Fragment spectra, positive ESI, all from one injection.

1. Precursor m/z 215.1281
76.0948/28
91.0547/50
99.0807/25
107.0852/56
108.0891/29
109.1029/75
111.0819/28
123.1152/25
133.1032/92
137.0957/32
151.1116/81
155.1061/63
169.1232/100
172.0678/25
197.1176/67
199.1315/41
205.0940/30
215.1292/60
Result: Fragment formulas: 197.1176 C11H17O3+, 169.1232 C10H17O2+, 151.1116 C10H15O+. The ion is C11H19O4+. Observed at 4.1 min.

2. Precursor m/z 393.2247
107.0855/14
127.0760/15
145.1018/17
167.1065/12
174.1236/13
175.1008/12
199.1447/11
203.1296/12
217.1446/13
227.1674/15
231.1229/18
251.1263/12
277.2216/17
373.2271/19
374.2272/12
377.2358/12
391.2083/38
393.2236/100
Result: Best ion formula, uncertain: C20H34NaO6+. A better scan would help confirm this. Observed at 4.1 min.

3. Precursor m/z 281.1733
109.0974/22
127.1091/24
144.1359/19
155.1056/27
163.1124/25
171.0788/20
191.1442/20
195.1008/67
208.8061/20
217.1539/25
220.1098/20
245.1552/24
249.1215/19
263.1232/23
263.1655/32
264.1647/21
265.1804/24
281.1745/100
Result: The ion is C16H25O4+. A better scan would help confirm this. Much of the strong signal is not assigned to this ion. Observed at 4.1 min.

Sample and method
Listed for the study as a whole: Homo sapiens, environmental samples
Acquired on: maXis
Preparation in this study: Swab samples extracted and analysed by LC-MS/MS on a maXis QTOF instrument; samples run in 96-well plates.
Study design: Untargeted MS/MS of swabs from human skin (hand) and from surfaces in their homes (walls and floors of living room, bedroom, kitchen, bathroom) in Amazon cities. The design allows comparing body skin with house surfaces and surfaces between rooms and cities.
Material: house wall surface
Study: Amazon skin and environmental samples
Keywords: Amazon, skin, environment
Accession: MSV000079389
